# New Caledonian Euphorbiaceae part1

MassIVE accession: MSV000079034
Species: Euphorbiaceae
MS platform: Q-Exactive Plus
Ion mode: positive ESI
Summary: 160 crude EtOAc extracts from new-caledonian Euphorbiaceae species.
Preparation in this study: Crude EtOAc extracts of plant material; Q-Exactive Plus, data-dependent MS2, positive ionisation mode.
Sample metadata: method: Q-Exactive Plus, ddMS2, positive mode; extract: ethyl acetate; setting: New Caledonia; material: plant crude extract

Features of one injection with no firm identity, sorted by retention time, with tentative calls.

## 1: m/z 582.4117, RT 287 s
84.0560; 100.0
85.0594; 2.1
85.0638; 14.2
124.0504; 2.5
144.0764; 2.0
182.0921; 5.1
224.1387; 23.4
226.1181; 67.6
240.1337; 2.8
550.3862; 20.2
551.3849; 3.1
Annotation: Fragments with one fitting formula: 84.0560 C3H6N3+. No formula scored well. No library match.

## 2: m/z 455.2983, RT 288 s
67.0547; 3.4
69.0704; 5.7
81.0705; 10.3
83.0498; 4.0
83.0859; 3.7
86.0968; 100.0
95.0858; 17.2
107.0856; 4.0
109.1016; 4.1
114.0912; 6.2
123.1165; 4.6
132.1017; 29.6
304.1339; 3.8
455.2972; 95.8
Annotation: Fragments with one fitting formula: 132.1017 C6H14NO2+, 114.0912 C6H12NO+, 95.0858 C7H11+, 86.0968 C5H12N+, 81.0705 C6H9+, 69.0704 C5H9+. Often a marker: 86.0968 (leucine or isoleucine immonium); isomers are possible. No formula scored well. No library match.

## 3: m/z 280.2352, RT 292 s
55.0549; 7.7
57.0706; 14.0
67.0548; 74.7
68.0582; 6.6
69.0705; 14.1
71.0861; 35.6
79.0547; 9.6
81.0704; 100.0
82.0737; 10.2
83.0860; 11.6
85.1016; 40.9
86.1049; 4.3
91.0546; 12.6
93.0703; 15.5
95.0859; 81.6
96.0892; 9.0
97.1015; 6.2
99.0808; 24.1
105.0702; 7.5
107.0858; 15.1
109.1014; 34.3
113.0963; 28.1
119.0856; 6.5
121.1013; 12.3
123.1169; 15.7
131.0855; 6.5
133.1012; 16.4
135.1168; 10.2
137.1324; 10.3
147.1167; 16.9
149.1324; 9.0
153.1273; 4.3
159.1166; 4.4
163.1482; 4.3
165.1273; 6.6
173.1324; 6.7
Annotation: Ion formula C18H31O2+; adduct and structure open. Class: Fatty Acyls. What was isolated is the M+1 isotope of that ion. Confidence 0.98.

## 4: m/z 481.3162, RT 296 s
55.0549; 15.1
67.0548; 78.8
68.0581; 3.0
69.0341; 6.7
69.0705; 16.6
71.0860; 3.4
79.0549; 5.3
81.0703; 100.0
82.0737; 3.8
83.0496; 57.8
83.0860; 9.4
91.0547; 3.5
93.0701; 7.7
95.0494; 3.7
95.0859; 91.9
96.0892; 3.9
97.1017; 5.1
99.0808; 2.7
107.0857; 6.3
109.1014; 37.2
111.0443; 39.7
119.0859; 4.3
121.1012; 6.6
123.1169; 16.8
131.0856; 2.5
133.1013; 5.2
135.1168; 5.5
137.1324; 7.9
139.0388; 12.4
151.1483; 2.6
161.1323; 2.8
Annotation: Fragments with one fitting formula: 139.0388 C7H7O3+, 137.1324 C10H17+, 133.1013 C10H13+, 111.0443 C6H7O2+, 109.1014 C8H13+, 107.0857 C8H11+, 97.1017 C7H13+, 95.0859 C7H11+, 93.0701 C7H9+, 83.0860 C6H11+, 83.0496 C5H7O+, 81.0703 C6H9+, 79.0549 C6H7+, 69.0705 C5H9+, 69.0341 C4H5O+, 67.0548 C5H7+. No formula scored well. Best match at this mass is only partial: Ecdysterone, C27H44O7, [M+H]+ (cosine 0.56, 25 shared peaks).

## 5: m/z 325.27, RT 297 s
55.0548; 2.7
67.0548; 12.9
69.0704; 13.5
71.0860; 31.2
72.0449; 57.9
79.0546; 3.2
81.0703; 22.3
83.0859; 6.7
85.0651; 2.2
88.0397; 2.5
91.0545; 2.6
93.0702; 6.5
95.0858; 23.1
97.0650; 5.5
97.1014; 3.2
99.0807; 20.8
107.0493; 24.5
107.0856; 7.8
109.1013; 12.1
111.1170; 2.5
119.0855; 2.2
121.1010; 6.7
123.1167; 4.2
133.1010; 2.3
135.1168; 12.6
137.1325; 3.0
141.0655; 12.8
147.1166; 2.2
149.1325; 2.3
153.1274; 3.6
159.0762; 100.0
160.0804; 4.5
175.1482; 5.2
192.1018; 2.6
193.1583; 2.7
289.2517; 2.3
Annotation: Fragments with one fitting formula: 109.1013 C8H13+, 107.0856 C8H11+, 107.0493 C7H7O+, 99.0807 C6H11O+, 97.0650 C6H9O+, 95.0858 C7H11+, 93.0702 C7H9+, 83.0859 C6H11+, 81.0703 C6H9+, 72.0449 C3H6NO+, 71.0860 C5H11+, 69.0704 C5H9+, 67.0548 C5H7+. No formula scored well. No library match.

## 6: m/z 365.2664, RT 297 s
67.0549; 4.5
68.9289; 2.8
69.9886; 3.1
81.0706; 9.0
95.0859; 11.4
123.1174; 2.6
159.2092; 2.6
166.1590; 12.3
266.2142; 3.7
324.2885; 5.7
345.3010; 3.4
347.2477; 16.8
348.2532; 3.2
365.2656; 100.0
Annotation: Fragments with one fitting formula: 166.1590 C11H20N+, 95.0859 C7H11+. No formula scored well. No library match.

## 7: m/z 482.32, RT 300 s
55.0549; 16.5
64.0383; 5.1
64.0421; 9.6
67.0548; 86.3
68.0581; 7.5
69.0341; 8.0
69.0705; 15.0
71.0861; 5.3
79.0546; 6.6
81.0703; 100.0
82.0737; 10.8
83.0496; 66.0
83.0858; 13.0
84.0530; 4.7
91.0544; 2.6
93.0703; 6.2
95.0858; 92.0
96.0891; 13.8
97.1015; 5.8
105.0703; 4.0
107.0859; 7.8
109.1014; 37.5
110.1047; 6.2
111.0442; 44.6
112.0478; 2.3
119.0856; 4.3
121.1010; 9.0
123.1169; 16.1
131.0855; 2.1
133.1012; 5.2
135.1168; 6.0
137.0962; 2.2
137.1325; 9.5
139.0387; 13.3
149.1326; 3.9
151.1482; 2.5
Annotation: Fragments with one fitting formula: 137.1325 C10H17+, 133.1012 C10H13+, 111.0442 C6H7O2+, 109.1014 C8H13+, 107.0859 C8H11+, 97.1015 C7H13+, 95.0858 C7H11+, 93.0703 C7H9+, 83.0858 C6H11+, 83.0496 C5H7O+, 81.0703 C6H9+, 79.0546 C6H7+, 71.0861 C5H11+, 69.0705 C5H9+, 69.0341 C4H5O+, 67.0548 C5H7+, 55.0549 C4H7+. No formula scored well. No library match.

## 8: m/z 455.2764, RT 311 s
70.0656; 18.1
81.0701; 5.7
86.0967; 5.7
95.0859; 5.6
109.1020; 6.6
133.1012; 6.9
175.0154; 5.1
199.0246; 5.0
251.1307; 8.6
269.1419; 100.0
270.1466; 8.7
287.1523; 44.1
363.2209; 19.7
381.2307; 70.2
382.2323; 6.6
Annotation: Fragments with one fitting formula: 133.1012 C10H13+, 95.0859 C7H11+, 86.0967 C5H12N+, 81.0701 C6H9+, 70.0656 C4H8N+. Often a marker: 70.0656 (proline immonium); isomers are possible. No formula scored well. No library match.

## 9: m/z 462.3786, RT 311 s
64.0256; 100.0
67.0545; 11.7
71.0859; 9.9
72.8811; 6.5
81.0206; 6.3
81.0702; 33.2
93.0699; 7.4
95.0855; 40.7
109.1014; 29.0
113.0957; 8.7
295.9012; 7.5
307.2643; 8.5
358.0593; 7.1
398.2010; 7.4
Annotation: Fragments with one fitting formula: 109.1014 C8H13+, 95.0855 C7H11+, 93.0699 C7H9+, 81.0702 C6H9+, 71.0859 C5H11+, 67.0545 C5H7+. No formula scored well. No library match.

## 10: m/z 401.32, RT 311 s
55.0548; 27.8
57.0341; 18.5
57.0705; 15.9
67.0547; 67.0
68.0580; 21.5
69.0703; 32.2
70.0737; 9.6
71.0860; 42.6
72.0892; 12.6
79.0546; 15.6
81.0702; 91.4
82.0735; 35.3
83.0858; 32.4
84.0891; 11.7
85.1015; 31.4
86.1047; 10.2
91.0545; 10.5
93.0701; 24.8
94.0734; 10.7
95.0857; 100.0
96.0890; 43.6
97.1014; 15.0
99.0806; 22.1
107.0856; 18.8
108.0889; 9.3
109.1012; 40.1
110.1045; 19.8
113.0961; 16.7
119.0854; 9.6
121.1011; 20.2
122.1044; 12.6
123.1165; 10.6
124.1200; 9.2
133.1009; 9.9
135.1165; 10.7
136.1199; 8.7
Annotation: Fragments with one fitting formula: 133.1009 C10H13+, 119.0854 C9H11+, 113.0961 C7H13O+, 109.1012 C8H13+, 107.0856 C8H11+, 99.0806 C6H11O+, 97.1014 C7H13+, 95.0857 C7H11+, 93.0701 C7H9+, 91.0545 C7H7+, 85.1015 C6H13+, 83.0858 C6H11+, 81.0702 C6H9+, 79.0546 C6H7+, 71.0860 C5H11+, 69.0703 C5H9+, 67.0547 C5H7+, 57.0705 C4H9+, 57.0341 C3H5O+, 55.0548 C4H7+. No formula scored well. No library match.

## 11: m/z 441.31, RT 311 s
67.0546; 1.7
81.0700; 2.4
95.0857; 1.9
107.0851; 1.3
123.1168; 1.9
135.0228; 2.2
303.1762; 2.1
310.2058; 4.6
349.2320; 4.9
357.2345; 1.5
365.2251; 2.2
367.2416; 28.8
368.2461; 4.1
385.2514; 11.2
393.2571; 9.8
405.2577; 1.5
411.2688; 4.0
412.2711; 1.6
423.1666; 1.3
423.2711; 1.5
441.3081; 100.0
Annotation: Fragments with one fitting formula: 95.0857 C7H11+, 81.0700 C6H9+, 67.0546 C5H7+. No formula scored well. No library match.

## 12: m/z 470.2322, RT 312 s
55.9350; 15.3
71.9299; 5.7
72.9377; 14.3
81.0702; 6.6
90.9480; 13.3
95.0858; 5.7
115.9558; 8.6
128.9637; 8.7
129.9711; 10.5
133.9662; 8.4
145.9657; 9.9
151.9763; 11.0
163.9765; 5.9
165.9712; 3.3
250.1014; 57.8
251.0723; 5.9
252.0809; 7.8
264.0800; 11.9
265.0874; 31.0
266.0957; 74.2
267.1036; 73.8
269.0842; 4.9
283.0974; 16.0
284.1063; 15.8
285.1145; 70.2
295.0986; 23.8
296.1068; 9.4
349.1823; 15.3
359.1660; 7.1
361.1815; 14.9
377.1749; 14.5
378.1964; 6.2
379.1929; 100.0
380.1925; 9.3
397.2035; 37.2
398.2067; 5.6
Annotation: Fragments with one fitting formula: 95.0858 C7H11+, 81.0702 C6H9+. No formula scored well. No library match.

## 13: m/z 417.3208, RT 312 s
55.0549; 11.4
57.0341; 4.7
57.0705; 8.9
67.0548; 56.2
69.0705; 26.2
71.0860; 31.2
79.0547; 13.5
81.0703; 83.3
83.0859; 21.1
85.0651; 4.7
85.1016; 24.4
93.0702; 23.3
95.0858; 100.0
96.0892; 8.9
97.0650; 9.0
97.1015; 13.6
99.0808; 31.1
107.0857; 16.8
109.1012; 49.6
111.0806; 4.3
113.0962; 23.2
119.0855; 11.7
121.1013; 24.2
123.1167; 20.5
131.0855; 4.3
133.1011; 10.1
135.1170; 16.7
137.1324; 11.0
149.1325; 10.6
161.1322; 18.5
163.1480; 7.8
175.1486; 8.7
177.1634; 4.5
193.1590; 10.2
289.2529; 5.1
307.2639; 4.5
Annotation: Fragments with one fitting formula: 163.1480 C12H19+, 161.1322 C12H17+, 149.1325 C11H17+, 137.1324 C10H17+, 133.1011 C10H13+, 119.0855 C9H11+, 113.0962 C7H13O+, 109.1012 C8H13+, 107.0857 C8H11+, 99.0808 C6H11O+, 97.1015 C7H13+, 97.0650 C6H9O+, 95.0858 C7H11+, 93.0702 C7H9+, 85.1016 C6H13+, 83.0859 C6H11+, 81.0703 C6H9+, 79.0547 C6H7+, 71.0860 C5H11+, 69.0705 C5H9+, 67.0548 C5H7+, 57.0705 C4H9+, 55.0549 C4H7+. No formula scored well. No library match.

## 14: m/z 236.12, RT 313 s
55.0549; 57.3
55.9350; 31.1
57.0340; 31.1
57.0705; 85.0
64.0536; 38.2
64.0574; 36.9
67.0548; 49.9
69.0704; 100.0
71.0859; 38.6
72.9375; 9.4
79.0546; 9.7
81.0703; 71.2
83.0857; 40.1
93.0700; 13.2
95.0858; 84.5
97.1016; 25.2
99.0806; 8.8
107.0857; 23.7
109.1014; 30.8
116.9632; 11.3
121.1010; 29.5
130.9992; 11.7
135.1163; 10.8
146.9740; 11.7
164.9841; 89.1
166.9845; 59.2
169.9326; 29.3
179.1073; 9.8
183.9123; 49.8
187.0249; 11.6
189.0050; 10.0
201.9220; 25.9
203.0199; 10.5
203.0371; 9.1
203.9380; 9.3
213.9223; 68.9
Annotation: Fragments with one fitting formula: 109.1014 C8H13+, 107.0857 C8H11+, 97.1016 C7H13+, 95.0858 C7H11+, 93.0700 C7H9+, 83.0857 C6H11+, 81.0703 C6H9+, 79.0546 C6H7+, 71.0859 C5H11+, 69.0704 C5H9+, 67.0548 C5H7+, 57.0705 C4H9+. No formula scored well. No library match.

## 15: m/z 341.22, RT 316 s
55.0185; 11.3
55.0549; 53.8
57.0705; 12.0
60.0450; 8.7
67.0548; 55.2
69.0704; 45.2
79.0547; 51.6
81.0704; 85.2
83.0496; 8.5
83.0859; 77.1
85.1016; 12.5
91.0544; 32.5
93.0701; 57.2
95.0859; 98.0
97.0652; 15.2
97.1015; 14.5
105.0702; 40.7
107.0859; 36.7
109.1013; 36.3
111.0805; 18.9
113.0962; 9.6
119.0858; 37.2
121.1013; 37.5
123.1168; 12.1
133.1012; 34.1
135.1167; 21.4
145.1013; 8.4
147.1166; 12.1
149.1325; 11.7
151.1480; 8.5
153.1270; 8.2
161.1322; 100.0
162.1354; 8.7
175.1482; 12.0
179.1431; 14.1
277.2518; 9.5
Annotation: Fragments with one fitting formula: 161.1322 C12H17+, 151.1480 C11H19+, 149.1325 C11H17+, 147.1166 C11H15+, 145.1013 C11H13+, 133.1012 C10H13+, 119.0858 C9H11+, 113.0962 C7H13O+, 111.0805 C7H11O+, 109.1013 C8H13+, 107.0859 C8H11+, 105.0702 C8H9+, 97.1015 C7H13+, 97.0652 C6H9O+, 95.0859 C7H11+, 93.0701 C7H9+, 91.0544 C7H7+, 85.1016 C6H13+, 83.0859 C6H11+, 83.0496 C5H7O+, 81.0704 C6H9+, 79.0547 C6H7+, 69.0704 C5H9+, 67.0548 C5H7+, 60.0450 C2H6NO+, 57.0705 C4H9+. Often a marker: 91.0544 (benzyl or tropylium); isomers are possible. No formula scored well. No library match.

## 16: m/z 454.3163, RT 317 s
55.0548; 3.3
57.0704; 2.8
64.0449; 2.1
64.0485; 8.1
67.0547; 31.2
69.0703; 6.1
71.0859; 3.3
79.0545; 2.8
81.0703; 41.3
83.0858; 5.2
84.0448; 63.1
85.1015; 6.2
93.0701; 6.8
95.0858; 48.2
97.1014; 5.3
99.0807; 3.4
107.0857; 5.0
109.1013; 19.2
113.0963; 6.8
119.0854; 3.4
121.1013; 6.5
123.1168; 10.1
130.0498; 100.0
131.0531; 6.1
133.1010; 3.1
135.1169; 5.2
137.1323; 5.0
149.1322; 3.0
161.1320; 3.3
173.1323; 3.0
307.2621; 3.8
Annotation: Fragments with one fitting formula: 137.1323 C10H17+, 130.0498 C5H8NO3+, 113.0963 C7H13O+, 109.1013 C8H13+, 97.1014 C7H13+, 95.0858 C7H11+, 93.0701 C7H9+, 85.1015 C6H13+, 84.0448 C4H6NO+, 83.0858 C6H11+, 81.0703 C6H9+, 69.0703 C5H9+, 67.0547 C5H7+. Often a marker: 84.0448 (glutamate or glutamine fragment); isomers are possible. No formula scored well. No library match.
